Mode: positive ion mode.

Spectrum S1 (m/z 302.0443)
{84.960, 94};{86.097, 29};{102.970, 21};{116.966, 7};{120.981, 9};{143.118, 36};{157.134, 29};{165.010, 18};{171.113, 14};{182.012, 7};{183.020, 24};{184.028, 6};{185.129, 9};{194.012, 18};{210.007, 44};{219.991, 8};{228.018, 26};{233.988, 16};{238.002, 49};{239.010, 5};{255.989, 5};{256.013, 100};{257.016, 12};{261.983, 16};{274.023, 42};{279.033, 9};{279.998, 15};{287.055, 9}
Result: Reads as calcium adduct ion (CaC12H15O5Na+). (p = 0.56). RT 1.8 min.

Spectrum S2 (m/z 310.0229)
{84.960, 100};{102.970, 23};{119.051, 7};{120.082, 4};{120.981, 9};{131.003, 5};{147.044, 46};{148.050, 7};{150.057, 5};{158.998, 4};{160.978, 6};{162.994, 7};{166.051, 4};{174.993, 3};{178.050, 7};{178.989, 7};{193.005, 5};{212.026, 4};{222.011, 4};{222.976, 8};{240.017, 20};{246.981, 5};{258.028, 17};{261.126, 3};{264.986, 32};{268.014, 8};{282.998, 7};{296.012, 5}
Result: Reads as calcium adduct ion (CaC9H10N4O6+). (p = 0.51). RT 1.9 min.

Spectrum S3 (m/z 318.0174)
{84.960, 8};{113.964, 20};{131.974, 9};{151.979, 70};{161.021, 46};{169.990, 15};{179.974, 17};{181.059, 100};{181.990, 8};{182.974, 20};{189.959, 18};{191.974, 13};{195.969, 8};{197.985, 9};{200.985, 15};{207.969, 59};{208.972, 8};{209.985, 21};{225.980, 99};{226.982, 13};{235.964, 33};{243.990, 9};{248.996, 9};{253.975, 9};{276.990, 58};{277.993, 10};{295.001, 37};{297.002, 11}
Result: Reads as iron adduct ion (FeC12H12N3O4+). (p = 0.87). RT 1.8 min.

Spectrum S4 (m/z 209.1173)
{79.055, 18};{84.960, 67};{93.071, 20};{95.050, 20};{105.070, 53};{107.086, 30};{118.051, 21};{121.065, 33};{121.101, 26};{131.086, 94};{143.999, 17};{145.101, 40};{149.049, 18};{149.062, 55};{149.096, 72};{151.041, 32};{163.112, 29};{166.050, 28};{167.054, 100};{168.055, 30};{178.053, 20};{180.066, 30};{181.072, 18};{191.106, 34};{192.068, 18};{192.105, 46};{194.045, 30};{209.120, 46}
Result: Composition C12H17O3+; not identified further. RT 1.9 min.

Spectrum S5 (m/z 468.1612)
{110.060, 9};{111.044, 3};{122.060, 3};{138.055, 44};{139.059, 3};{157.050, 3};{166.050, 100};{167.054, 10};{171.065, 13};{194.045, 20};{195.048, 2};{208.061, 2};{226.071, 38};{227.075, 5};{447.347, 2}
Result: Tentatively HDMBOA, COc1ccc2c(c1)OC(O)C(=O)N2OC (C10H11NO5, [2M+NH4]+). Another ion of the same compound would help confirm this. (p = 0.59). RT 1.9 min.
Assigned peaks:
m/z 226.071 C10H12NO5+
m/z 194.045 C9H8NO4+
m/z 171.065 C8H11O4+
m/z 166.050 C8H8NO3+
m/z 138.055 C7H8NO2+
m/z 110.060 C6H8NO+

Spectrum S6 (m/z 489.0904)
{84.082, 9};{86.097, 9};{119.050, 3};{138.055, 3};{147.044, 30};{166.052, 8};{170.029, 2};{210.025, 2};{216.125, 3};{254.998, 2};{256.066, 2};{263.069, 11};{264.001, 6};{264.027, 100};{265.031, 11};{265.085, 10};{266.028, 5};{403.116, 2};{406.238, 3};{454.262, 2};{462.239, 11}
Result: Best ion formula, uncertain: C20H22KN2O10+. Another ion of the same compound would help confirm this. (p = 0.67). RT 1.9 min.
Assigned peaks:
m/z 264.027 C10H11KNO5+
m/z 147.044 C9H7O2+
m/z 86.097 C5H12N+
m/z 84.082 C5H10N+

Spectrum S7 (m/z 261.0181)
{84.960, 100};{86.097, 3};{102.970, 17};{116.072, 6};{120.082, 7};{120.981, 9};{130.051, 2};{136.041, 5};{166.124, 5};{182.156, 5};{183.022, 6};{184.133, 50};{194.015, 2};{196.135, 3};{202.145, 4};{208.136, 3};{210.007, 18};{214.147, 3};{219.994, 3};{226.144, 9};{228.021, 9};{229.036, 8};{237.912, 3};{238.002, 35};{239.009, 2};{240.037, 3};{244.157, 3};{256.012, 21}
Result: Reads as calcium adduct ion (CaC10H9N2O4+). (p = 0.55). RT 1.8 min.

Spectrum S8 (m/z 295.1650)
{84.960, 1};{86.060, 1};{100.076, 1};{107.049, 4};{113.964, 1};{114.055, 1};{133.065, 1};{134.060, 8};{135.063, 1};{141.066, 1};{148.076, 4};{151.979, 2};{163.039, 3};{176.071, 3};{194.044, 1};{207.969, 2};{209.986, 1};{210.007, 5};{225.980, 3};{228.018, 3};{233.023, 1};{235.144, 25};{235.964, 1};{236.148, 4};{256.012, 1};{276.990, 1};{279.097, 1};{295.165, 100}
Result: Tentatively H-Tyr-Leu-OH, CC(C)CC(NC(=O)C(N)Cc1ccc(O)cc1)C(=O)O or a related isomer (C15H22N2O4, [M+H]+). Likely class: Carboxylic acids and derivatives. A better scan would help confirm this. (p = 0.61). RT 1.8 min.
Candidates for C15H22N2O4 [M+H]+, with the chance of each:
H-Tyr-Leu-OH, CC(C)CC(NC(=O)C(N)Cc1ccc(O)cc1)C(=O)O (0.05)
H-Tyr-Ile-OH, CCC(C)C(NC(=O)C(N)Cc1ccc(O)cc1)C(=O)O (0.05)
CCCCC(NC(=O)C(N)Cc1ccc(O)cc1)C(=O)O (0.03)
not listed (0.87)
Assigned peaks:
m/z 295.165 precursor
m/z 235.144 C13H19N2O2+ loss of C2H4O2
m/z 176.071 C10H10NO2+
m/z 163.039 C9H7O3+
m/z 148.076 C9H10NO+
m/z 134.060 C8H8NO+
m/z 107.049 C7H7O+

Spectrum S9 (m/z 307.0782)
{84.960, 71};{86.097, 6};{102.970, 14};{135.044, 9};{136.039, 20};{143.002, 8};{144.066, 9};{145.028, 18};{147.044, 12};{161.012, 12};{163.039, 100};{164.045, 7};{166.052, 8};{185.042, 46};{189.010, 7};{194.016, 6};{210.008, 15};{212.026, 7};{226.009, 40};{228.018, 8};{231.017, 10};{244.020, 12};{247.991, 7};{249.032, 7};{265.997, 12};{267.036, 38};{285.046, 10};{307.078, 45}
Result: Reads as calcium adduct ion (CaC13H19N2O2S+). (p = 0.57). RT 1.8 min.

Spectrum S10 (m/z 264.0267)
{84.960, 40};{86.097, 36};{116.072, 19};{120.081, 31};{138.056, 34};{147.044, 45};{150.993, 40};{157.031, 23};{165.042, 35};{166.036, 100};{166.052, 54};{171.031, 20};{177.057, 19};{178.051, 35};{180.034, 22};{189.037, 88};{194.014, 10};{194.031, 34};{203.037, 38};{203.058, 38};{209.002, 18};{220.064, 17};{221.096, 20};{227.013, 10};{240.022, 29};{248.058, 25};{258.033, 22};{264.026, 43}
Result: Composition C10H11KNO5+; not identified further. Another ion of the same compound would help confirm this. Some main peaks are unassigned, so the spectrum may be mixed. RT 1.9 min.

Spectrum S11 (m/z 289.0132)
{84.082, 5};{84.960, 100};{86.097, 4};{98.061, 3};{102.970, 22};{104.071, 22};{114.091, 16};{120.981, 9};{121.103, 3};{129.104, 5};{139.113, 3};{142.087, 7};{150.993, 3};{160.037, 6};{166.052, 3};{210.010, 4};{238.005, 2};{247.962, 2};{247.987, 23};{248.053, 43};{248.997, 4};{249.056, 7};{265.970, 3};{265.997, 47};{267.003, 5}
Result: No confident match or formula. RT 1.8 min.

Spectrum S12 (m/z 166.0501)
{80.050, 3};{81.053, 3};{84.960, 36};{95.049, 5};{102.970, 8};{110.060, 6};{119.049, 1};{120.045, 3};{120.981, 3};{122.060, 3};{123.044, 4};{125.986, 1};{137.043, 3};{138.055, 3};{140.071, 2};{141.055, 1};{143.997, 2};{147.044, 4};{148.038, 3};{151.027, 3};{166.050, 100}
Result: Composition C8H8NO3+; not identified further. Possibly formed in the source. RT 1.8 min.

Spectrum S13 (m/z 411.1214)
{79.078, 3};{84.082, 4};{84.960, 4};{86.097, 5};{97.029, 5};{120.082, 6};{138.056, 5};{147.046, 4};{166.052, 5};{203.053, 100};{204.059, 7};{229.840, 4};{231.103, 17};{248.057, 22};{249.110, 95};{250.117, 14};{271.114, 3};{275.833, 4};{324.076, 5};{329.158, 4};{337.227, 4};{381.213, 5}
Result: Fragments with one fitting formula: 120.082 C8H10N+, 97.029 C5H5O2+. RT 1.8 min.

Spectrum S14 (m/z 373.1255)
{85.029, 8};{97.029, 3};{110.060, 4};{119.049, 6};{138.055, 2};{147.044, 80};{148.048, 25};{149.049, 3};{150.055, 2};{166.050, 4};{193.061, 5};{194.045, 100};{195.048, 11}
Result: Best ion formula, uncertain: C15H21N2O9+. Another ion of the same compound would help confirm this. (p = 0.58). RT 1.9 min.
Assigned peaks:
m/z 194.045 C9H8NO4+
m/z 193.061 C9H9N2O3+
m/z 166.050 C8H8NO3+
m/z 147.044 C9H7O2+
m/z 119.049 C8H7O+
m/z 110.060 C6H8NO+
m/z 85.029 C4H5O2+

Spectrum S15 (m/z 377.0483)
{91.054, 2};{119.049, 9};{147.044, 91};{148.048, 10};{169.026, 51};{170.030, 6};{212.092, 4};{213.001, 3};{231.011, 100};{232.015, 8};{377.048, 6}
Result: Tentatively O=C(O)CC(O)(C(=O)O)C(OC(=O)C=Cc1ccc(O)cc1)C(=O)O (C15H14O10, [M+Na]+). (p = 0.61). RT 1.9 min.
Candidates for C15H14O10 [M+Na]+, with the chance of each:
O=C(O)CC(O)(C(=O)O)C(OC(=O)C=Cc1ccc(O)cc1)C(=O)O (0.61)
not listed (0.39)
Assigned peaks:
m/z 377.048 precursor
m/z 231.011 C6H8NaO8+
m/z 169.026 C9H6NaO2+
m/z 147.044 C9H7O2+
m/z 119.049 C8H7O+

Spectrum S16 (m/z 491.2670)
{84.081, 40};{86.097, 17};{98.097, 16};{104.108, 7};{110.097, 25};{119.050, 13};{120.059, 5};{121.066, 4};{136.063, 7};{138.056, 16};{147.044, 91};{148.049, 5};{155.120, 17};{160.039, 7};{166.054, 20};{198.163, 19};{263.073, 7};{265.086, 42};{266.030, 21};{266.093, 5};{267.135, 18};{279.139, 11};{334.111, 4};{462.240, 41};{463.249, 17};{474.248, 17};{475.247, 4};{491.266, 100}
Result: Likely formula C28H34N4O4 ([M+H]+, ion C28H35N4O4+). A better scan would help confirm this. (p = 0.85). RT 1.9 min.
Assigned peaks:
m/z 491.266 precursor
m/z 463.249 C27H33N3O4+•
m/z 462.240 C27H32N3O4+ loss of CH3N
m/z 279.139 C19H19O2+
m/z 267.135 C13H19N2O4+
m/z 266.093 C15H12N3O2+
m/z 265.086 C17H13O3+
m/z 160.039 C9H6NO2+
m/z 147.044 C9H7O2+
m/z 119.050 C8H7O+
m/z 110.097 C7H12N+
m/z 104.108 C5H14NO+
m/z 98.097 C6H12N+
m/z 86.097 C5H12N+
m/z 84.081 C5H10N+

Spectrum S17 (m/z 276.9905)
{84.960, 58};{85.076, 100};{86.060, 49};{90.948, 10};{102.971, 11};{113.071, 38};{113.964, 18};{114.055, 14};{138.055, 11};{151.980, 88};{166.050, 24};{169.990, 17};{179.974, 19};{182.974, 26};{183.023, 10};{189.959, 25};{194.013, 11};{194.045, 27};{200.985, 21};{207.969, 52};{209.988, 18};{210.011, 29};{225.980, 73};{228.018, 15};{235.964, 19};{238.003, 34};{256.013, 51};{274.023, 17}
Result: Reads as calcium adduct ion (CaC7H10N2O5Cl+). (p = 0.61). RT 1.8 min.

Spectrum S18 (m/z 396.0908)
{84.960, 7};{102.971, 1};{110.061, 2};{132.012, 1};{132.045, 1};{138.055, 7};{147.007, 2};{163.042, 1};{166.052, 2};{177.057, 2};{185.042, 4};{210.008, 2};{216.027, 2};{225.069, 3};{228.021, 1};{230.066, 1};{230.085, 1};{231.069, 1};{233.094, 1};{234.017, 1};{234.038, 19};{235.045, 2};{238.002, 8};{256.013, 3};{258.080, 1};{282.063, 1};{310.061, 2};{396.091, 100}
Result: Tentatively DIMBOA + O-Hex, COc1ccc2c(c1)OC(OC1OC(CO)C(O)C(O)C1O)C(=O)N2O or a related isomer (C15H19NO10, [M+Na]+). (p = 0.70). RT 1.8 min.
Candidates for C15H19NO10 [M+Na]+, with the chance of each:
DIMBOA + O-Hex, COc1ccc2c(c1)OC(OC1OC(CO)C(O)C(O)C1O)C(=O)N2O (0.70)
not listed (0.30)
Assigned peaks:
m/z 396.091 precursor
m/z 235.045 C8H11O8+
m/z 234.038 C9H9NNaO5+
m/z 230.066 C9H12NO6+
m/z 216.027 C9H7NNaO4+
m/z 185.042 C6H10NaO5+
m/z 138.055 C7H8NO2+
m/z 110.061 C6H8NO+

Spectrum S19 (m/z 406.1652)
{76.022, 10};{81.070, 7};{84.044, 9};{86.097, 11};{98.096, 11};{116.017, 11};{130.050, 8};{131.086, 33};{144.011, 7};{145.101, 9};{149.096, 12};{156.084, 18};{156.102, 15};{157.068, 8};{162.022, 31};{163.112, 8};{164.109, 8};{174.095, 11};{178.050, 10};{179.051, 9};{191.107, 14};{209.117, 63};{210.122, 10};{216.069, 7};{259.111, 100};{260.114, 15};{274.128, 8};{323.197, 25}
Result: Likely formula C16H27N3O7S ([M+H]+, ion C16H28N3O7S+). Likely class: Carboxylic acids and derivatives. A better scan would help confirm this. (p = 0.85). RT 1.8 min.
Candidates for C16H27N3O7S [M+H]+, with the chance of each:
CCCC(CC=O)SCC(NC(=O)CCC(N)C(=O)O)C(=O)NCC(=O)O (0.30)
not listed (0.70)
Assigned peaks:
m/z 274.128 C12H20NO6+
m/z 259.111 C11H19N2O3S+
m/z 216.069 C9H14NO3S+
m/z 209.117 C12H17O3+
m/z 191.107 C12H15O2+
m/z 178.050 C9H8NO3+
m/z 174.095 C8H16NOS+
m/z 163.112 C11H15O+
m/z 162.022 C5H8NO3S+
m/z 157.068 C8H13OS+
m/z 156.102 C8H14NO2+
m/z 156.084 C8H14NS+
m/z 149.096 C10H13O+
m/z 145.101 C11H13+
m/z 144.011 C5H6NO2S+
m/z 131.086 C10H11+
m/z 130.050 C5H8NO3+
m/z 116.017 C4H6NOS+
m/z 98.096 C6H12N+
m/z 86.097 C5H12N+
m/z 84.044 C4H6NO+
m/z 81.070 C6H9+
m/z 76.022 C2H6NS+

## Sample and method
Sample origin: Zea mays
MS platform: Q-Exactive
Preparation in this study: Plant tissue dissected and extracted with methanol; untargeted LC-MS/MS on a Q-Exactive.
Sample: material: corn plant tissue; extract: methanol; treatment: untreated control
Title: Corn-Bacillus Interaction V
